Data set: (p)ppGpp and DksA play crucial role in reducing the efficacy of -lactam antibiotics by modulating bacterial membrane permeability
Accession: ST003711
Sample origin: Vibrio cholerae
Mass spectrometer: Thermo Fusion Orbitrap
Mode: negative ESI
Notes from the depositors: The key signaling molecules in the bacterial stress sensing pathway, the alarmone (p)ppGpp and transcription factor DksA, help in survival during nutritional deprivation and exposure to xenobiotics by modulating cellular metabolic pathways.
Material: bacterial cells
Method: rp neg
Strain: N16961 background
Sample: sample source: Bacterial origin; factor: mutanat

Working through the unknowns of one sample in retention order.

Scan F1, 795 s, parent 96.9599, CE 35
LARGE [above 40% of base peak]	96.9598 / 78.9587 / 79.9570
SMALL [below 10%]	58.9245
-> Reads as inorganic or metal-containing ion. This scan alone may not settle the call.

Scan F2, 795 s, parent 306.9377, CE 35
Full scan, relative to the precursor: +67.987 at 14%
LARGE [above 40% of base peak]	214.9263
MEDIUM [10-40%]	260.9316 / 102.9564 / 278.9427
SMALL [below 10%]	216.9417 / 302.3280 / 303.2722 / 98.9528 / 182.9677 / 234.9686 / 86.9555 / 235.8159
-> Reads as inorganic or metal-containing ion.

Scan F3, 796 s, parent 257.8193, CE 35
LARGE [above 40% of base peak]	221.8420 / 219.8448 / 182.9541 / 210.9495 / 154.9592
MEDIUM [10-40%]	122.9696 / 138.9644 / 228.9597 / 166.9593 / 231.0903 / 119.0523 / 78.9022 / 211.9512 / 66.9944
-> Reads as inorganic or metal-containing ion.

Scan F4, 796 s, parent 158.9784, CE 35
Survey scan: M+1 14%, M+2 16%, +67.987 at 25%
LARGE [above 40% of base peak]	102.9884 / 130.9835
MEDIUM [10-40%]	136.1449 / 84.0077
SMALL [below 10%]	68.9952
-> Reads as magnesium adduct ion (MgC3H3O6-).

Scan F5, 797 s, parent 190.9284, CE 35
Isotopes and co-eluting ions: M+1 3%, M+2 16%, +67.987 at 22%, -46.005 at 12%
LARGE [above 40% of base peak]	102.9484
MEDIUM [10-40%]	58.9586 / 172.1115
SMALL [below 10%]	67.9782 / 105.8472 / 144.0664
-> Reads as inorganic or metal-containing ion. This scan alone may not settle the call.

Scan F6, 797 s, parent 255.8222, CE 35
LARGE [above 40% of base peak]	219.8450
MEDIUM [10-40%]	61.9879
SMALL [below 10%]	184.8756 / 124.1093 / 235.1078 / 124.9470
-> Reads as inorganic or metal-containing ion. This scan alone may not settle the call.

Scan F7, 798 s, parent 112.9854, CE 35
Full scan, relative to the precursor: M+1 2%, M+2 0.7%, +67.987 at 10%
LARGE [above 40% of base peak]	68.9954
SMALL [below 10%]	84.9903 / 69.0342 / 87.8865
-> [M-H]- of C2HF3O2, probably Trifluoroacetic acid, O=C(O)C(F)(F)F. Likely class: Carboxylic acids and derivatives.
Chance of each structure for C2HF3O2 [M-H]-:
- 81% Trifluoroacetic acid, O=C(O)C(F)(F)F
- 19% other
Assigned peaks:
- 68.9954: CF3- (loss of CO2)

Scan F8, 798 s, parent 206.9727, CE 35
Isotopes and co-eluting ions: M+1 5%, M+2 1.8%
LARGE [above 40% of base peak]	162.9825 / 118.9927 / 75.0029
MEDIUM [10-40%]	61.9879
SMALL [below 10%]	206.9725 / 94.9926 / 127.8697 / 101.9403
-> Reads as inorganic or metal-containing ion.

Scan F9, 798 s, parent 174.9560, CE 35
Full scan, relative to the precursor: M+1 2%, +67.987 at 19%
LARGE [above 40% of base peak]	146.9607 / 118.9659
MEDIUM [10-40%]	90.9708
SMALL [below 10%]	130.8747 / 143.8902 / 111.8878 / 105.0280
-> Reads as calcium adduct ion (CaC3H3O6-).

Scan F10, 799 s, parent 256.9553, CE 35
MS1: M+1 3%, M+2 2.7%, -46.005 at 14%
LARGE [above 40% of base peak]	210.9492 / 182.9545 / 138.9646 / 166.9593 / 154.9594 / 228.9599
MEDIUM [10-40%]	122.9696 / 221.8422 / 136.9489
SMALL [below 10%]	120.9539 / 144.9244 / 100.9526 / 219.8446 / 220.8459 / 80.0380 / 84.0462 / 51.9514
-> Reads as inorganic or metal-containing ion.

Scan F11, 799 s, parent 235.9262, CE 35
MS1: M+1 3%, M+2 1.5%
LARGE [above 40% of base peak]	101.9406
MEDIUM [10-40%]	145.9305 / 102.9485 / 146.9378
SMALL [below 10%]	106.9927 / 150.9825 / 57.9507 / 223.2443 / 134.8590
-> Reads as inorganic or metal-containing ion.

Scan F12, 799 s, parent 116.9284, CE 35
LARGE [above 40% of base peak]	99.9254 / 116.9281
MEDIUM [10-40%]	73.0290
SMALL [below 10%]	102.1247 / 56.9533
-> Reads as inorganic or metal-containing ion.

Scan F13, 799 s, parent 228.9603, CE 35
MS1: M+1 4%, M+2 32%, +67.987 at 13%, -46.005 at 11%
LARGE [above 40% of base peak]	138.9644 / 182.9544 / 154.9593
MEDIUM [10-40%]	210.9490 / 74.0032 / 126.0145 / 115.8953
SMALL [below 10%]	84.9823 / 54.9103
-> Reads as inorganic or metal-containing ion.

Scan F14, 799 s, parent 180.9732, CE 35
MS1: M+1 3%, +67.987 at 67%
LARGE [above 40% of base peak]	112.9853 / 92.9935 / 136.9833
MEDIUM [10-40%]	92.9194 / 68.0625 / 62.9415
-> Tentatively Trifluoroacetic acid, O=C(O)C(F)(F)F (C2HF3O2, [M-H+HCOONa]-). Another ion of the same compound would help confirm this.
Assigned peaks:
- 112.9853: C2F3O2- (loss of CHNaO2)
- 136.9833: C2HF3NaO2- (loss of CO2)

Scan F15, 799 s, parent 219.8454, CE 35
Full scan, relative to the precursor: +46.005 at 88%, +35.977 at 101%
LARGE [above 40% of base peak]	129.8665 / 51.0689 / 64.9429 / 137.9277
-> Reads as inorganic or metal-containing ion.

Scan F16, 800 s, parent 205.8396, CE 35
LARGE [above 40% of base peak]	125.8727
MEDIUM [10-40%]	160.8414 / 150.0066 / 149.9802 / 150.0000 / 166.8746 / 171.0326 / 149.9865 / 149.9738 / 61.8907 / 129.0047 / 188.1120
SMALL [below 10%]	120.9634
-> Reads as inorganic or metal-containing ion.
